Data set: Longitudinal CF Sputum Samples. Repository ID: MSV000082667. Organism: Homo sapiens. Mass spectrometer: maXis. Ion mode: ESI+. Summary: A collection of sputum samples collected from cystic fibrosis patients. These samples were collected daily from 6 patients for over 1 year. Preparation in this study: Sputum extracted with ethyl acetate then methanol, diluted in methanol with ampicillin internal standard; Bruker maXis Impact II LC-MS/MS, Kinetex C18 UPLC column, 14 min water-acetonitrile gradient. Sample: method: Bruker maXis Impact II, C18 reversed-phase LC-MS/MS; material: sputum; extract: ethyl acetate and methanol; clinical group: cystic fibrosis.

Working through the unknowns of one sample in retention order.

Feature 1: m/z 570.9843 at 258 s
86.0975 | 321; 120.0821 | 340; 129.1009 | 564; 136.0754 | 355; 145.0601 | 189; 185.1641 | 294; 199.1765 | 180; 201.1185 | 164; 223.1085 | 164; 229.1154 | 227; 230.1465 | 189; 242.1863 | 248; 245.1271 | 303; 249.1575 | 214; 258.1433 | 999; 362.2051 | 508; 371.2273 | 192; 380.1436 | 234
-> Small ions: 145.0601 C5H9N2O3+, 136.0754 C8H10NO+. Possible markers: 136.0754 (tyrosine immonium).

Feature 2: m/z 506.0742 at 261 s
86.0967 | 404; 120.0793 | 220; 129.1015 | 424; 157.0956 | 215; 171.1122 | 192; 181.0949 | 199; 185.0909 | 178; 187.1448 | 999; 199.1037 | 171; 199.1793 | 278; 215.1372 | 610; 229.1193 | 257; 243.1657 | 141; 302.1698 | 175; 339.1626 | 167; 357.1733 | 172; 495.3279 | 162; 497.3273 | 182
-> Small ions: 171.1122 C8H15N2O2+, 129.1015 C6H13N2O+, 86.0967 C5H12N+. Possible markers: 86.0967 (leucine or isoleucine immonium).

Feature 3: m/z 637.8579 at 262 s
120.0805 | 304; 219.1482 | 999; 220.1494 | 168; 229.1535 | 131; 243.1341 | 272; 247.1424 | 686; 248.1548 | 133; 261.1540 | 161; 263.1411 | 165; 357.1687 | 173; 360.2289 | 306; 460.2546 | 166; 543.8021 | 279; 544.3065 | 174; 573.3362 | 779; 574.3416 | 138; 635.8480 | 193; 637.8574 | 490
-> Small ions: 120.0805 C8H10N+. Possible markers: 120.0805 (phenylalanine immonium).
